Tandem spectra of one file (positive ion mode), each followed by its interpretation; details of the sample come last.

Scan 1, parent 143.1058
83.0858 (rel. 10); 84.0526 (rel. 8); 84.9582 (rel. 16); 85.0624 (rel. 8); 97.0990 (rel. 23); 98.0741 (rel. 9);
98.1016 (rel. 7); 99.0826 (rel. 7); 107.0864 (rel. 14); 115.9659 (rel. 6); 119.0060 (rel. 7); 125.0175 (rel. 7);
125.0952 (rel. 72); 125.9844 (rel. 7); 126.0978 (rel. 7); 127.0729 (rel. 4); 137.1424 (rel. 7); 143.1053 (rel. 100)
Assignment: Ion formula probably C8H15O2+. This scan alone may not settle the call. Observed at 99 s.

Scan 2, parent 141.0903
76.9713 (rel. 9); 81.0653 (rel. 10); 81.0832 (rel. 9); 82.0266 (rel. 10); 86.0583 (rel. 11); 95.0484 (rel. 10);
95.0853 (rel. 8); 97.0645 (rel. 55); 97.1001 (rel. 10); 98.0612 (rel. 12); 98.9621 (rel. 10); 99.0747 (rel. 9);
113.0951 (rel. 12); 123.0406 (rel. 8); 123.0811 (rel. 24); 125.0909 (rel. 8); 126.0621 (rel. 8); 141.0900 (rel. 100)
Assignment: Ion formula C8H13O2+; adduct and structure open. This scan alone may not settle the call. Observed at 103 s.

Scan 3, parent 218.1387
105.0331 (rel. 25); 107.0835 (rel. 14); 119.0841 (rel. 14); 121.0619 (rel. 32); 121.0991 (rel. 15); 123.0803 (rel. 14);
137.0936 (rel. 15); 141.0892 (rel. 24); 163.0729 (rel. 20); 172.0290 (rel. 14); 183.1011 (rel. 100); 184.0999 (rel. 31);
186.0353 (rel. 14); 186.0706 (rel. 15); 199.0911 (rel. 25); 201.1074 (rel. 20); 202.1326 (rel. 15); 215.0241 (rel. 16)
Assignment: Ion formula C10H20NO4+; adduct and structure open. Much of the strong signal is not assigned to this ion. Observed at 104 s.

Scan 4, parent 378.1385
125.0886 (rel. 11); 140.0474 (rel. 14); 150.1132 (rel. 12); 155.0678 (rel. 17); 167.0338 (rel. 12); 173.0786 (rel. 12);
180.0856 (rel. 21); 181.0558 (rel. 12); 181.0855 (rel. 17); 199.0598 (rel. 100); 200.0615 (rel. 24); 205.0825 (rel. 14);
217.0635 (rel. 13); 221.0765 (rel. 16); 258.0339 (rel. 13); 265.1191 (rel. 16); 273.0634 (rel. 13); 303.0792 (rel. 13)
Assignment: Ion formula probably C15H24NO10+. This scan alone may not settle the call. Observed at 105 s.

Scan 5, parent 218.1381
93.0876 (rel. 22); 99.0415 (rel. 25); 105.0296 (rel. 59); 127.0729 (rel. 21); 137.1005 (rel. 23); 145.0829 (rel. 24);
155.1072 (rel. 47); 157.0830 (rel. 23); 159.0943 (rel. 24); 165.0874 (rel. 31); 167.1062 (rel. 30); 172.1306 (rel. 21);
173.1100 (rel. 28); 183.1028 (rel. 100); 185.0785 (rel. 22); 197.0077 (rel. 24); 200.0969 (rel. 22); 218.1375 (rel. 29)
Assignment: Ion formula probably C10H20NO4+. This scan alone may not settle the call. Much of the strong signal is not assigned to this ion. Observed at 105 s.

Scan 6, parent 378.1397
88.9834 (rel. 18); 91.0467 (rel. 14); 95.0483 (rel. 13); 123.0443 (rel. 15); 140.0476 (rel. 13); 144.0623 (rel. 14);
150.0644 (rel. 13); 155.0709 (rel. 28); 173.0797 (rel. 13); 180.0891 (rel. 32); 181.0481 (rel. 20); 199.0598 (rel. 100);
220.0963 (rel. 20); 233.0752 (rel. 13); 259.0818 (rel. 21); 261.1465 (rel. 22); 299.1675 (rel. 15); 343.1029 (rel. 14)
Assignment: Ion formula probably C15H24NO10+. Observed at 106 s.

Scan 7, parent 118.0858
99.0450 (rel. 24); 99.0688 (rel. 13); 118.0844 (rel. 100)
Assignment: Ion formula probably C5H12NO2+. Possibly formed in the source. Observed at 109 s.

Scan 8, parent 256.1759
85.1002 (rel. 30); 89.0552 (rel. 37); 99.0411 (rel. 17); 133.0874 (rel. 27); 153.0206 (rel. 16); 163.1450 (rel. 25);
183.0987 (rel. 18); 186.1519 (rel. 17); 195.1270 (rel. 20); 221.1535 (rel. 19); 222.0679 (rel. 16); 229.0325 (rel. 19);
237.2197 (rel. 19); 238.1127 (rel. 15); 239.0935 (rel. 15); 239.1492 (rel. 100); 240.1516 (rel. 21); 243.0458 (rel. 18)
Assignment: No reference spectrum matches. No confident formula. Losses from the precursor: NH3 to 239.1492. Low-mass fragments fit 85.1002 C6H13+. Observed at 111 s.

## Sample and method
Organism or sample type: Homo sapiens
Acquired on: maXis
Preparation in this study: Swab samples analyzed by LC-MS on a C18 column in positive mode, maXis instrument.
Material: skin swab, head
Method: C18 column, positive mode, maXis
Project: Surferbiome London
